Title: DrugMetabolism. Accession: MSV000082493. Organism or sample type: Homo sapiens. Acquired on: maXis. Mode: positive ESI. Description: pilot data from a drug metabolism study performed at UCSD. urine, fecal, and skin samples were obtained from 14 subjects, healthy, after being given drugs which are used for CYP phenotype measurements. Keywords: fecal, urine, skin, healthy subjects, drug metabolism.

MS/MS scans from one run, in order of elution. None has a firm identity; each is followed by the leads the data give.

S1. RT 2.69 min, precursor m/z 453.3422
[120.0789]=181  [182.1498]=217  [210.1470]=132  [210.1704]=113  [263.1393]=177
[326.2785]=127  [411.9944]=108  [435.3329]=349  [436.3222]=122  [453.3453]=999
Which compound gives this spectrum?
Tentatively O=C1CCCCC(=O)NCCCCCCNC(=O)CCCCC(=O)NCCCCCCN1 (C24H44N4O4, [M+H]+). Likely class: Lactams. A better scan would help confirm this.
Candidates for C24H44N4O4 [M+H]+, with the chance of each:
O=C1CCCCC(=O)NCCCCCCNC(=O)CCCCC(=O)NCCCCCCN1, p=58%
O=C1CCCCCNC(=O)CCCCCNC(=O)CCCCCNC(=O)CCCCCN1, p=7%
other, p=35%
Peak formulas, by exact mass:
453.3453 precursor
435.3329 C24H43N4O3+ (H2O lost)
326.2785 C18H36N3O2+ (C6H9NO2 lost)
210.1470 C12H20NO2+
120.0789 C8H10N+

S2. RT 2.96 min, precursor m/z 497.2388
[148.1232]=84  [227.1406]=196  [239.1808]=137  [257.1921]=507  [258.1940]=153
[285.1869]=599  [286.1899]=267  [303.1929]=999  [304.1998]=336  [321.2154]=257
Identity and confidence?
Ion formula probably C25H37O10+.
Peak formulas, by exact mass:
303.1929 C19H27O3+ (C6H10O7 lost)
239.1808 C18H23+
227.1406 C16H19O+

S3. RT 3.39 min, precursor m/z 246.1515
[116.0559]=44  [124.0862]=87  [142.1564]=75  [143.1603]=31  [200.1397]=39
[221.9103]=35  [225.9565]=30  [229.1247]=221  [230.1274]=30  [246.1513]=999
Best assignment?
Composition C12H24NO2S+; not identified further. A better scan would help confirm this.

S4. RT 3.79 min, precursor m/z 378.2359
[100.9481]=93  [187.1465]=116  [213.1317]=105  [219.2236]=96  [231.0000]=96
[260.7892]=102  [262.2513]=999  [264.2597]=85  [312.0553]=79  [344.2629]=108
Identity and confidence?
Composition C18H37NO5P+; not identified further. A better scan would help confirm this.

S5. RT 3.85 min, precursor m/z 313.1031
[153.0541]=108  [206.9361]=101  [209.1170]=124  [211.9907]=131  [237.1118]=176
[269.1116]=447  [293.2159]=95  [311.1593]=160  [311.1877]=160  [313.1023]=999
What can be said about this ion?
Ion formula probably C18H17O5+. A better scan would help confirm this.

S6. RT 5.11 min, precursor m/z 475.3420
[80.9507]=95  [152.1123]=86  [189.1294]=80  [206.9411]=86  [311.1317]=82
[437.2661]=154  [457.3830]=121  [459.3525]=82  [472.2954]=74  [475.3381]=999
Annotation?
Ion formula probably C27H48NaO5+. Another ion of the same compound would help confirm this.

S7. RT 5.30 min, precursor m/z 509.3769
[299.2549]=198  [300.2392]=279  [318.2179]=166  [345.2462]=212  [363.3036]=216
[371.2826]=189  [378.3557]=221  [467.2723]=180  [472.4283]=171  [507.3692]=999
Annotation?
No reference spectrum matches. Formula: undetermined.

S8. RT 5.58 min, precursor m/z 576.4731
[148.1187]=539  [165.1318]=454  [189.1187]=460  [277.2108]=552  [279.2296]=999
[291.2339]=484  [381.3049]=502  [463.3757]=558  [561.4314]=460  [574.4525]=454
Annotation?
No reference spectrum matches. Formula: undetermined.

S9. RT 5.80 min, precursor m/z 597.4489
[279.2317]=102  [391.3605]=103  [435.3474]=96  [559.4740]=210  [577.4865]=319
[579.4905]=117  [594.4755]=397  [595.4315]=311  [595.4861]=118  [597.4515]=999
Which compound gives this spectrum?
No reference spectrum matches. Formula: undetermined.

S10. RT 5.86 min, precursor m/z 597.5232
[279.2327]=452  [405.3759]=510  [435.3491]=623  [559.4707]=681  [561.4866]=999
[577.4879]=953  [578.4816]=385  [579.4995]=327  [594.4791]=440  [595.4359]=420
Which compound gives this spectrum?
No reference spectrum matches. Formula: undetermined.

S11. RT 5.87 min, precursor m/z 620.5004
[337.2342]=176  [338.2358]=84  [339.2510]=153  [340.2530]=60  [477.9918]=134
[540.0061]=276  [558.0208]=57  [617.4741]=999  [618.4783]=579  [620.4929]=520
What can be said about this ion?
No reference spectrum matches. Candidate ion formulas, none certain: C34H71NO6P+ (52% of fragment height).

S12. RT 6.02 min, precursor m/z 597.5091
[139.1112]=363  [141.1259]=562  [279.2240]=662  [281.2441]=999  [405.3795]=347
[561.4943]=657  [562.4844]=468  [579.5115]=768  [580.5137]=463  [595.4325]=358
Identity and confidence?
Ion formula probably C36H69O6+. A better scan would help confirm this. Much of the strong signal is not assigned to this ion.

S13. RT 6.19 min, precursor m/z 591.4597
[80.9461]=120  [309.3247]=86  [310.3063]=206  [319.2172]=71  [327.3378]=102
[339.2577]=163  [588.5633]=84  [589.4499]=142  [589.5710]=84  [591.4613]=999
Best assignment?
Ion formula probably C36H63O6+. A better scan would help confirm this.
